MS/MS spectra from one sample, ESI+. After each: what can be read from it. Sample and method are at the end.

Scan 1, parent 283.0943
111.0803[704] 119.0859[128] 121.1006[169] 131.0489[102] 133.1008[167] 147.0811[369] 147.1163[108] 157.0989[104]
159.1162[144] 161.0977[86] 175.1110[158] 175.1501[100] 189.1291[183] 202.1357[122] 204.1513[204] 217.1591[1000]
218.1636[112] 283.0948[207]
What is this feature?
C15H16NaO4+; most likely C15H16O4 as [M+Na]+. No structure assigned. This scan alone may not settle the call. (p = 0.92). It comes off at 318 s.
Chance of each structure for C15H16O4 [M+Na]+: 0.08 Auraptenol, C=C(C)C(O)Cc1c(OC)ccc2ccc(=O)oc12; 0.08 Meranzin, COc1ccc2ccc(=O)oc2c1CC1OC1(C)C; 0.84 something else
Fragment ions: 111.0803: C7H11O+; 119.0859: C9H11+; 121.1006: C9H13+; 131.0489: C9H7O+; 133.1008: C10H13+; 147.0811: C10H11O+; 147.1163: C11H15+; 159.1162: C12H15+; 175.1110: C12H15O+; 283.0948: C15H16NaO4+ precursor

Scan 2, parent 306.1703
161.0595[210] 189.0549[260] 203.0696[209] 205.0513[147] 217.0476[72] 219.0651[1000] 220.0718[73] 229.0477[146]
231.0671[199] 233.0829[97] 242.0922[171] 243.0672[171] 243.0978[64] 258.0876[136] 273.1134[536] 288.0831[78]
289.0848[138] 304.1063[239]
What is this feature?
C17H24NO4+; most likely C17H20O4 as [M+NH4]+. No structure assigned. It comes off at 319 s.

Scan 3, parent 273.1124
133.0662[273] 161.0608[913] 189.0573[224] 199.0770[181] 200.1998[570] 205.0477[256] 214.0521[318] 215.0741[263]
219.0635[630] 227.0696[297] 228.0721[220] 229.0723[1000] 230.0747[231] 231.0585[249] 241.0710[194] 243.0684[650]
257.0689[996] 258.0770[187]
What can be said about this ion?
Composition C16H17O4+; not identified further. This scan alone may not settle the call. It comes off at 320 s.

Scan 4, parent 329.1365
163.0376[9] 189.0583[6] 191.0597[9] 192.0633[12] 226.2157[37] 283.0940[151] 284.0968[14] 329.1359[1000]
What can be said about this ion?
Tentatively CCOC(C)(C)C(O)Cc1c(OC)ccc2ccc(=O)oc12 (C17H22O5, [M+Na]+). Likely class: Coumarins and derivatives. This ion alone may not settle the call. (p = 0.64). It comes off at 322 s.
Fragment ions: 283.0940: C15H16NaO4+ loss of C2H6O; 329.1359: C17H22NaO5+ precursor

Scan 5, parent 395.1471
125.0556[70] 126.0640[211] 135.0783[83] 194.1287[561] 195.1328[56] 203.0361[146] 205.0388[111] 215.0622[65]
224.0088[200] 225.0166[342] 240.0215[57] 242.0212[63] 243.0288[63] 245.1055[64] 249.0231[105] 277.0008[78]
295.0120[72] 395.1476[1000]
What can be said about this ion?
Composition C21H24NaO6+; not identified further. This scan alone may not settle the call. It comes off at 336 s.

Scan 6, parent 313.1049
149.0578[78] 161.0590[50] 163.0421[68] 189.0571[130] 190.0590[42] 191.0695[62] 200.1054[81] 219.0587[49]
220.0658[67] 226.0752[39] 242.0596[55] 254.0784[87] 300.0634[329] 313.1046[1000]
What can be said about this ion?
Composition C16H18NaO5+; not identified further. This ion alone may not settle the call. It comes off at 339 s.

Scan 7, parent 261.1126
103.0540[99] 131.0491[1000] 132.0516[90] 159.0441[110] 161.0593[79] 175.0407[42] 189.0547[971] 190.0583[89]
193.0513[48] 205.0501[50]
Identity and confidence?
[M+H]+ of C15H16O4; a weak lead is Isomeranzin, COc1ccc2ccc(=O)oc2c1CC(=O)C(C)C or something close to it. Likely class: Coumarins and derivatives. (p = 0.55). It comes off at 361 s.
Chance of each structure: 0.13 Meranzin, COc1ccc2ccc(=O)oc2c1CC(O)C(C)(C)O as [M+H-H2O]+; 0.09 Isomeranzin, COc1ccc2ccc(=O)oc2c1CC(=O)C(C)C as [M+H]+; 0.08 Meranzin, COc1ccc2ccc(=O)oc2c1CC1OC1(C)C as [M+H]+; 0.70 something else
Fragment ions: 103.0540: C8H7+; 131.0491: C9H7O+; 159.0441: C10H7O2+; 161.0593: C10H9O2+; 189.0547: C11H9O3+ loss of C4H8O; 205.0501: C11H9O4+ loss of C4H8

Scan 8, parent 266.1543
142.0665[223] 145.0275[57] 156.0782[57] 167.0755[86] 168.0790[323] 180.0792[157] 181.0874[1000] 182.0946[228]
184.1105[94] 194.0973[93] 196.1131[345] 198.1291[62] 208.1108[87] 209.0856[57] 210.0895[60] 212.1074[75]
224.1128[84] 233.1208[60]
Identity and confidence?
Composition C18H20NO+; not identified further. This ion alone may not settle the call. It comes off at 368 s.

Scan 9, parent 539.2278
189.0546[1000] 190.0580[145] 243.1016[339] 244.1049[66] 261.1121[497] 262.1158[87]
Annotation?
Best ion formula, uncertain: C30H35O9+. (p = 0.59). It comes off at 376 s.
Chance of each structure for C30H34O9 [M+H]+: 0.11 COc1ccc2ccc(=O)oc2c1CC(OC(Cc1c(OC)ccc2ccc(=O)oc12)C(C)(C)O)C(C)(C)O (in silico); 0.06 COc1ccc2c(c1CC(O)C(C)(C)O)OC1(C=C2)OC(Cc2c(OC)ccc3ccc(=O)oc23)C(C)(C)O1; 0.83 something else
Fragment ions: 189.0546: C11H9O3+; 243.1016: C15H15O3+; 261.1121: C15H17O4+

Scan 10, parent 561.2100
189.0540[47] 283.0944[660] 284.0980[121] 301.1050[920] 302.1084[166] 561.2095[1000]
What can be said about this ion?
C30H34NaO9+; most likely C30H34O9 as [M+Na]+. No structure assigned. (p = 0.83). It comes off at 376 s.
Chance of each structure for C30H34O9 [M+Na]+: 0.22 COc1ccc2c(c1CC(O)C(C)(C)O)OC1(C=C2)OC(Cc2c(OC)ccc3ccc(=O)oc23)C(C)(C)O1; 0.07 COc1ccc2ccc(=O)oc2c1CC(OC(Cc1c(OC)ccc2ccc(=O)oc12)C(C)(C)O)C(C)(C)O (in silico); 0.06 C=C(C(=O)OC1CC(=O)C(C2OC(=O)C(=C)C2CCC(C)=O)=C1C)C(C=C1C(=O)C=CC1(C)O)CCC(C)=O; 0.65 something else
Fragment ions: 189.0540: C11H9O3+; 283.0944: C15H16NaO4+; 301.1050: C15H18NaO5+; 561.2095: C30H34NaO9+ precursor

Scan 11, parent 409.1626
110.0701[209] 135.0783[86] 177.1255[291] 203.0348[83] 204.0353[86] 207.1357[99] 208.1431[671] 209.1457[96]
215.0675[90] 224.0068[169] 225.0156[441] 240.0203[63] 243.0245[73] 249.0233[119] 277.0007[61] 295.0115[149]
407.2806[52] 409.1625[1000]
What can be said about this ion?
Composition C22H26NaO6+; not identified further. It comes off at 380 s.

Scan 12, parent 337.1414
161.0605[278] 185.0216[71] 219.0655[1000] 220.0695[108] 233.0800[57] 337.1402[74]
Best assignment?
Reads as calcium adduct ion (CaC12H27NO7+). (p = 0.53). It comes off at 384 s.

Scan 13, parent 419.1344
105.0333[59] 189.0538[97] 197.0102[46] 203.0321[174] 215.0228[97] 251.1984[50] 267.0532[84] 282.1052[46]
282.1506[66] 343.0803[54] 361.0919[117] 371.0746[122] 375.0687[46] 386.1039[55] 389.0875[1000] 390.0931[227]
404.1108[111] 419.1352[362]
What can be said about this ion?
[M+H]+ of C21H22O9; a weak lead is 7-Hydroxy-3,3',4',5,6,8-hexamethoxyflavone, COc1ccc(-c2oc3c(OC)c(O)c(OC)c(OC)c3c(=O)c2OC)cc1OC or something close to it. Likely class: Flavonoids. (p = 0.52). It comes off at 391 s.
Chance of each structure for C21H22O9 [M+H]+: 0.30 COc1ccc(-c2oc3c(OC)c(OC)c(OC)c(O)c3c(=O)c2OC)cc1OC; 0.07 Natsudaidain, COc1ccc(-c2oc3c(OC)c(OC)c(OC)c(OC)c3c(=O)c2O)cc1OC; 0.05 7-Hydroxy-3,3',4',5,6,8-hexamethoxyflavone, COc1ccc(-c2oc3c(OC)c(O)c(OC)c(OC)c3c(=O)c2OC)cc1OC; 0.03 Gardenin A, COc1cc(-c2cc(=O)c3c(O)c(OC)c(OC)c(OC)c3o2)cc(OC)c1OC; 0.55 something else
Fragment ions: 105.0333: C7H5O+; 189.0538: C11H9O3+; 343.0803: C18H15O7+ loss of C3H8O2; 361.0919: C18H17O8+ loss of C3H6O; 371.0746: C19H15O8+ loss of C2H8O; 389.0875: C19H17O9+ loss of C2H6; 404.1108: C20H20O9+•; 419.1352: C21H23O9+ precursor

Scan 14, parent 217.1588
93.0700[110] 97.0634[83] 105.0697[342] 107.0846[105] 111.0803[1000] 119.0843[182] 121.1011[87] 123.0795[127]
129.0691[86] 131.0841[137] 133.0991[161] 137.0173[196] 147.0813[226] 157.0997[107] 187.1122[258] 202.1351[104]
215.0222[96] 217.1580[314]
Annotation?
Composition C15H21O+; not identified further. This scan alone may not settle the call. (p = 0.98). It comes off at 393 s.
Fragment ions: 93.0700: C7H9+; 105.0697: C8H9+; 107.0846: C8H11+; 111.0803: C7H11O+; 121.1011: C9H13+ loss of C6H8O; 123.0795: C8H11O+ loss of C7H10; 129.0691: C10H9+ loss of C5H12O; 187.1122: C13H15O+ loss of C2H6; 202.1351: C14H18O+•; 217.1580: C15H21O+ precursor

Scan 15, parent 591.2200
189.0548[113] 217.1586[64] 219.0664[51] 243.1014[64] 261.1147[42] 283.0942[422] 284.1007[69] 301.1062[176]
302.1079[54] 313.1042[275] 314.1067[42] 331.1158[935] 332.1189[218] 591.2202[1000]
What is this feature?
C31H36NaO10+; most likely C31H36O10 as [M+Na]+. No structure assigned. (p = 0.84). It comes off at 396 s.
Fragment ions: 189.0548: C11H9O3+; 217.1586: C15H21O+; 243.1014: C15H15O3+; 283.0942: C15H16NaO4+; 301.1062: C17H17O5+; 313.1042: C16H18NaO5+; 331.1158: C16H20NaO6+; 591.2202: C31H36NaO10+ precursor

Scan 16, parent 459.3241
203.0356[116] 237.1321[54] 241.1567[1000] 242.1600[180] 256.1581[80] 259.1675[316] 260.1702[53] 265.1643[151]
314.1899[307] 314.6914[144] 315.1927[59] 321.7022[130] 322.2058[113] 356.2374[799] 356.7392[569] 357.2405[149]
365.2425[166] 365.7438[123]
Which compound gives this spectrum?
Best ion formula, uncertain: C27H43N2O4+. This scan alone may not settle the call. It comes off at 407 s.

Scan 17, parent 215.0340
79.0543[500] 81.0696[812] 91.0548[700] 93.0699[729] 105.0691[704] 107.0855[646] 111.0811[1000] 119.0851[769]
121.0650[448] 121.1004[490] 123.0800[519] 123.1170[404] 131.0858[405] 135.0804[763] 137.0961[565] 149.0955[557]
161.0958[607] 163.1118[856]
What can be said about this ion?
Composition C12H7O4+; not identified further. This scan alone may not settle the call. Much of the strong signal is not assigned to this ion. It comes off at 409 s.

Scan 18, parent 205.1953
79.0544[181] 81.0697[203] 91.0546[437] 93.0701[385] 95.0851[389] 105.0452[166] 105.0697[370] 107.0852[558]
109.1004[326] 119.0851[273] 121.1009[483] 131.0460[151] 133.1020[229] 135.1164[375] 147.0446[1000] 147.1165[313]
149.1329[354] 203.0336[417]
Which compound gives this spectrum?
Best ion formula, uncertain: C15H25+. (p = 0.51). It comes off at 419 s.
Fragment ions: 79.0544: C6H7+; 81.0697: C6H9+; 91.0546: C7H7+; 93.0701: C7H9+; 95.0851: C7H11+; 105.0697: C8H9+; 107.0852: C8H11+ loss of C7H14; 109.1004: C8H13+ loss of C7H12; 119.0851: C9H11+ loss of C6H14; 121.1009: C9H13+ loss of C6H12; 133.1020: C10H13+ loss of C5H12; 135.1164: C10H15+ loss of C5H10; 147.1165: C11H15+ loss of C4H10; 149.1329: C11H17+ loss of C4H8

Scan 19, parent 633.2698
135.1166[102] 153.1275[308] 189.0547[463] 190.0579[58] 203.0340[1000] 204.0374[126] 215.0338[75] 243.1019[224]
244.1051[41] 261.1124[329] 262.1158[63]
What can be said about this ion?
Best ion formula, uncertain: C36H41O10+. (p = 0.61). It comes off at 421 s.
Chance of each structure for C36H40O10 [M+H]+: 0.13 COc1ccc2ccc(=O)oc2c1CC(O)C(C)(C)OC(CCC(C)=CCOc1c2ccoc2cc2oc(=O)ccc12)C(C)(C)O (in silico); 0.87 something else
Fragment ions: 135.1166: C10H15+; 153.1275: C10H17O+; 189.0547: C11H9O3+; 203.0340: C11H7O4+; 215.0338: C12H7O4+; 243.1019: C15H15O3+; 261.1124: C15H17O4+

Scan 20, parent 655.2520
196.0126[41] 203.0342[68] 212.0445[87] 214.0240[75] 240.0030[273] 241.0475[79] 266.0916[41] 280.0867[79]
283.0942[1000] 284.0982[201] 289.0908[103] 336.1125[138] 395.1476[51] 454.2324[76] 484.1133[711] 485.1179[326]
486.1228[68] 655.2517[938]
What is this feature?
C36H40NaO10+; most likely C36H40O10 as [M+Na]+. No structure assigned. (p = 0.79). It comes off at 421 s.
Chance of each structure for C36H40O10 [M+Na]+: 0.15 COc1ccc2ccc(=O)oc2c1CC1OC2(C=Cc3c(cc4occc4c3OCC=C(C)CCC(O)C(C)(C)O)O2)OC1(C)C (in silico); 0.85 something else
Fragment ions: 203.0342: C11H7O4+; 241.0475: C12H10NaO4+; 283.0942: C15H16NaO4+; 289.0908: C12H17O8+; 336.1125: C22H17NaO2+•; 484.1133: C26H21NaO8+•; 655.2517: C36H40NaO10+ precursor

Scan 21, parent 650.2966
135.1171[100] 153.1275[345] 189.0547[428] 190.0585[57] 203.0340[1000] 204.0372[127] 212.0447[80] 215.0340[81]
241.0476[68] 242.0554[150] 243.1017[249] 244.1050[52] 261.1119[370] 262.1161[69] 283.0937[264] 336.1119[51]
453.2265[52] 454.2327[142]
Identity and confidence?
C36H44NO10+; most likely C36H40O10 as [M+NH4]+. No structure assigned. This scan alone may not settle the call. (p = 0.72). It comes off at 429 s.
Fragment ions: 135.1171: C10H15+; 153.1275: C10H17O+; 189.0547: C11H9O3+; 203.0340: C11H7O4+; 215.0340: C12H7O4+; 243.1017: C15H15O3+; 261.1119: C15H17O4+; 453.2265: C27H33O6+

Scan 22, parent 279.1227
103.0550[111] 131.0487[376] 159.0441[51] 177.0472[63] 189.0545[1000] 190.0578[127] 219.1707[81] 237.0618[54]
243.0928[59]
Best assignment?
Tentatively Meranzin, COc1ccc2ccc(=O)oc2c1CC(O)C(C)(C)O (C15H18O5, [M+H]+). The call may need more than this one scan. (p = 0.50). It comes off at 438 s.
Chance of each structure for C15H18O5 [M+H]+: 0.50 Meranzin, COc1ccc2ccc(=O)oc2c1CC(O)C(C)(C)O; 0.50 something else
Fragment ions: 103.0550: C8H7+; 131.0487: C9H7O+; 159.0441: C10H7O2+; 189.0545: C11H9O3+ loss of C4H10O2

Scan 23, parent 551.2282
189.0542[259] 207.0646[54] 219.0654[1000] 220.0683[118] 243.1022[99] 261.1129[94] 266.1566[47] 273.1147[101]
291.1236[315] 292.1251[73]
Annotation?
Best ion formula, uncertain: C31H35O9+. (p = 0.77). It comes off at 439 s.
Fragment ions: 189.0542: C11H9O3+; 207.0646: C11H11O4+; 219.0654: C12H11O4+; 243.1022: C15H15O3+; 261.1129: C15H17O4+

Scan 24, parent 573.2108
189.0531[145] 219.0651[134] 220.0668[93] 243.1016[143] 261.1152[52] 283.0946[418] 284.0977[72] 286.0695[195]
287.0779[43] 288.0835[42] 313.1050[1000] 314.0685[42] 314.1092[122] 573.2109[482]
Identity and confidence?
Best ion formula, uncertain: C31H34NaO9+. This ion alone may not settle the call. (p = 0.75). It comes off at 440 s.
Fragment ions: 219.0651: C12H11O4+; 243.1016: C15H15O3+; 283.0946: C15H16NaO4+; 313.1050: C16H18NaO5+; 573.2109: C31H34NaO9+ precursor

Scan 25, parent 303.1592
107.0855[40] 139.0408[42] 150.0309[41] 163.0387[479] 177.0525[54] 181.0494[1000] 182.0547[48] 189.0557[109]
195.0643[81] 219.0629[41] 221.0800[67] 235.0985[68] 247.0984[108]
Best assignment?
Formula candidates: C18H23O4+, score 0.80. The first would be C18H22O4 as [M+H]+. Under C18H23O4+: assigned ions: 221.0800 C12H13O4+, 195.0643 C10H11O4+, 181.0494 C9H9O4+, 163.0387 C9H7O3+, 107.0855 C8H11+. It comes off at 445 s.

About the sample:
Source given for the study: food metagenome
MS platform: maXis
Extract: ethanol
Method: dilution 1x
Study: GFOP - Food - Plate16 fruit/veg
